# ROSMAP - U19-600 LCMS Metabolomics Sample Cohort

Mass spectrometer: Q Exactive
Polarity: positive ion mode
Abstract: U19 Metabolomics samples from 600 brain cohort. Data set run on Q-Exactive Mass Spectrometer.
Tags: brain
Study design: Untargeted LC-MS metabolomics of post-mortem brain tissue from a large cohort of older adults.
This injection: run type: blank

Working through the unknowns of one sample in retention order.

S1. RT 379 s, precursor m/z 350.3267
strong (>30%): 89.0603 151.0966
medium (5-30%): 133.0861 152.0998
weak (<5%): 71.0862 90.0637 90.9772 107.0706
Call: Peaks explained: 151.0966 C6H15O4+, 107.0706 C4H11O3+, 71.0862 C5H11+. Tentatively 2-[2-(2-tridecoxyethoxy)ethoxy]ethanol, CCCCCCCCCCCCCOCCOCCOCCO or a related isomer (C19H40O4, [M+NH4]+). Class: Organooxygen compounds.
Structure candidates for C19H40O4 [M+NH4]+, most likely first: 2-[2-(2-tridecoxyethoxy)ethoxy]ethanol, CCCCCCCCCCCCCOCCOCCOCCO: 50% | 2-[2-(2-tridecan-2-yloxyethoxy)ethoxy]ethanol, CCCCCCCCCCCC(C)OCCOCCOCCO: 9% | none of these: 41%

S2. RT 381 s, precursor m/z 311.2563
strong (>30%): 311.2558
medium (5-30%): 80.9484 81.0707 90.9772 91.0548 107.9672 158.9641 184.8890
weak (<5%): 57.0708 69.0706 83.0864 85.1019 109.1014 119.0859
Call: Tentative composition C17H36NaO3+. Another ion of the same compound would help confirm this.

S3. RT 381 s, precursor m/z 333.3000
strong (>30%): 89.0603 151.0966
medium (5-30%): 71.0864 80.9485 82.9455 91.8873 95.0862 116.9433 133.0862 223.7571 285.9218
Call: Fragments: 151.0966 C6H15O4+, 95.0862 C7H11+, 71.0864 C5H11+. Tentatively 2-[2-(2-tridecoxyethoxy)ethoxy]ethanol, CCCCCCCCCCCCCOCCOCCOCCO or a related isomer (C19H40O4, [M+H]+). Class: Organooxygen compounds.
Structure candidates for C19H40O4 [M+H]+, most likely first: 2-[2-(2-tridecoxyethoxy)ethoxy]ethanol, CCCCCCCCCCCCCOCCOCCOCCO: 68% | none of these: 32%
